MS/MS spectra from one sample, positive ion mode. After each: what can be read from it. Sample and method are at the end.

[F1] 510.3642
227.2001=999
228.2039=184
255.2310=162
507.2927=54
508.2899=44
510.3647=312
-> Ion formula probably C25H52NO9+. tR 413 s.
Assigned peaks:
- m/z 510.3647 C25H52NO9+ (precursor)
- m/z 255.2310 C16H31O2+
- m/z 227.2001 C14H27O2+
Ranked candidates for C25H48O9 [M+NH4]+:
- 0.42 CCCCCCCCCCCC(=O)OCCOCCOCCOCCOCCOCC(=O)OC
- 0.12 CCCCCCCCCCCC(=O)OCCOCCOCCOCCOCCOCCC(=O)O
- 0.46 something else

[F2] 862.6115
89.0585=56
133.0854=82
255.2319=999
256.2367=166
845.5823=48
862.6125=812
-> Likely CCCCCCCCCCCCCC(=O)OCCOCCOCCOCCOCCOCCOCCOCCOCCOCCOCCOCCOCCOCCO or a close isomer (C42H84O16, [M+NH4]+). tR 413 s.
Assigned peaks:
- m/z 862.6125 C42H88NO16+ (precursor)
- m/z 845.5823 C42H85O16+ (loss of NH3)
- m/z 255.2319 C16H31O2+
- m/z 133.0854 C6H13O3+
- m/z 89.0585 C4H9O2+
Ranked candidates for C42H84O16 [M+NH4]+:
- 0.78 CCCCCCCCCCCCCC(=O)OCCOCCOCCOCCOCCOCCOCCOCCOCCOCCOCCOCCOCCOCCO
- 0.22 something else

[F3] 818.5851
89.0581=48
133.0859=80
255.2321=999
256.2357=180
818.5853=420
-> Likely CCCCCCCCCCCCCC(=O)OCCOCCOCCOCCOCCOCCOCCOCCOCCOCCOCCOCCOCCO or a close isomer (C40H80O15, [M+NH4]+). tR 413 s.
Assigned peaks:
- m/z 818.5853 C40H84NO15+ (precursor)
- m/z 255.2321 C16H31O2+
- m/z 133.0859 C6H13O3+
Ranked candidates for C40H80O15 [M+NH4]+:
- 0.78 CCCCCCCCCCCCCC(=O)OCCOCCOCCOCCOCCOCCOCCOCCOCCOCCOCCOCCOCCO
- 0.22 something else

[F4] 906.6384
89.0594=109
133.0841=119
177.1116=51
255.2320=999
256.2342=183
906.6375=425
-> Likely CCCCCCCCCCCCCC(=O)OCCOCCOCCOCCOCCOCCOCCOCCOCCOCCOCCOCCOCCOCCOCCO or a close isomer (C44H88O17, [M+NH4]+). tR 413 s.
Assigned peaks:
- m/z 906.6375 C44H92NO17+ (precursor)
- m/z 255.2320 C16H31O2+
- m/z 89.0594 C4H9O2+
Ranked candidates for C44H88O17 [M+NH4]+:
- 0.78 CCCCCCCCCCCCCC(=O)OCCOCCOCCOCCOCCOCCOCCOCCOCCOCCOCCOCCOCCOCCOCCO
- 0.22 something else

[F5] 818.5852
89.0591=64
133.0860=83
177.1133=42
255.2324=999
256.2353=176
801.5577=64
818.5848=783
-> Likely CCCCCCCCCCCCCC(=O)OCCOCCOCCOCCOCCOCCOCCOCCOCCOCCOCCOCCOCCO or a close isomer (C40H80O15, [M+NH4]+). Class: Fatty Acyls. tR 414 s.
Assigned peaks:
- m/z 818.5848 C40H84NO15+ (precursor)
- m/z 801.5577 C40H81O15+ (loss of NH3)
- m/z 255.2324 C16H31O2+
- m/z 133.0860 C6H13O3+
- m/z 89.0591 C4H9O2+
Ranked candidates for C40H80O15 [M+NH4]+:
- 0.78 CCCCCCCCCCCCCC(=O)OCCOCCOCCOCCOCCOCCOCCOCCOCCOCCOCCOCCOCCO
- 0.22 something else

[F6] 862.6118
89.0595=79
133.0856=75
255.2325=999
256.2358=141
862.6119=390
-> Likely CCCCCCCCCCCCCC(=O)OCCOCCOCCOCCOCCOCCOCCOCCOCCOCCOCCOCCOCCOCCO or a close isomer (C42H84O16, [M+NH4]+). Class: Fatty Acyls. tR 414 s.
Assigned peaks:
- m/z 862.6119 C42H88NO16+ (precursor)
- m/z 255.2325 C16H31O2+
- m/z 133.0856 C6H13O3+
- m/z 89.0595 C4H9O2+
Ranked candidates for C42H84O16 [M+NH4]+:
- 0.78 CCCCCCCCCCCCCC(=O)OCCOCCOCCOCCOCCOCCOCCOCCOCCOCCOCCOCCOCCOCCO
- 0.22 something else

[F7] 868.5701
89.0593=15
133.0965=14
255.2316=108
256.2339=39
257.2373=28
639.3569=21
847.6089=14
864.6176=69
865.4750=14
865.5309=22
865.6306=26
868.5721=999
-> Low-mass fragments fit 133.0965 C5H13N2O2+, 89.0593 C4H9O2+. tR 414 s.

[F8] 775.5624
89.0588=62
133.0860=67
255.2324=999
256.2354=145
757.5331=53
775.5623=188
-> Low-mass fragments fit 133.0860 C6H13O3+, 89.0588 C4H9O2+. tR 416 s.

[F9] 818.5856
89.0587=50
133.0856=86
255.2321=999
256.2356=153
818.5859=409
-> Likely CCCCCCCCCCCCCC(=O)OCCOCCOCCOCCOCCOCCOCCOCCOCCOCCOCCOCCOCCO or a close isomer (C40H80O15, [M+NH4]+). Class: Fatty Acyls. tR 416 s.
Assigned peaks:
- m/z 818.5859 C40H84NO15+ (precursor)
- m/z 255.2321 C16H31O2+
- m/z 133.0856 C6H13O3+
- m/z 89.0587 C4H9O2+
Ranked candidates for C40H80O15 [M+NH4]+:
- 0.78 CCCCCCCCCCCCCC(=O)OCCOCCOCCOCCOCCOCCOCCOCCOCCOCCOCCOCCOCCO
- 0.22 something else

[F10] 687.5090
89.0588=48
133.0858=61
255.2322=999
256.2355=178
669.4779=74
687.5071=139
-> Ion formula probably C35H73O12+. Class: Organooxygen compounds. What was isolated is the M+2 isotope of that ion. tR 417 s.

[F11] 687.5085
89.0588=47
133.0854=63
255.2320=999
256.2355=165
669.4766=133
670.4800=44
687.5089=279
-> Likely formula C35H72O12 ([M+H]+, ion C35H73O12+). Class: Organooxygen compounds. What was isolated is the M+2 isotope of that ion. tR 417 s.

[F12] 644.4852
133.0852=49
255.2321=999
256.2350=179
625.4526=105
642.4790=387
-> Ion formula probably C34H71KNO7+. Another ion of the same compound would help confirm this. tR 419 s.
Assigned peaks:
- m/z 255.2321 C16H31O2+

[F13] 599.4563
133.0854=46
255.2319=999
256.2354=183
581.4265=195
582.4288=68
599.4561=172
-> Ion formula probably C40H59N2O2+. This spectrum alone may not be enough to confirm it. tR 419 s.
Assigned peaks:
- m/z 599.4561 C40H59N2O2+ (precursor)
- m/z 255.2319 C16H31O2+
Ranked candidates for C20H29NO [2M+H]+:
- 0.30 2-Undecyl-4(1H)-quinolinone, CCCCCCCCCCCc1cc(=O)c2ccccc2[nH]1
- 0.70 something else

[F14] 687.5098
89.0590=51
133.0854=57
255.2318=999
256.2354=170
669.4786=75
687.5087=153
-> Ion formula probably C35H73O12+. What was isolated is the M+2 isotope of that ion. tR 419 s.

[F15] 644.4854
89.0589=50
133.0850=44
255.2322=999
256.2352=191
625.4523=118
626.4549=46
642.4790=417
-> Ion formula probably C34H71KNO7+. Another ion of the same compound would help confirm this. tR 419 s.
Assigned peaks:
- m/z 255.2322 C16H31O2+

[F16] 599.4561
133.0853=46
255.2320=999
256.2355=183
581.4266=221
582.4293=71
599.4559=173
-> Ion formula probably C40H59N2O2+. This spectrum alone may not be enough to confirm it. tR 420 s.
Assigned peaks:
- m/z 599.4559 C40H59N2O2+ (precursor)
- m/z 255.2320 C16H31O2+
Ranked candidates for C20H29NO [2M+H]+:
- 0.30 2-Undecyl-4(1H)-quinolinone, CCCCCCCCCCCc1cc(=O)c2ccccc2[nH]1
- 0.70 something else

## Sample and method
Sample origin: Homo sapiens
MS platform: maXis
Study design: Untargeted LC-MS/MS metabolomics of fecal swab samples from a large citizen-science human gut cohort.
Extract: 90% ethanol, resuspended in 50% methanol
Material: feces
Study: AmericanGut3K dataset
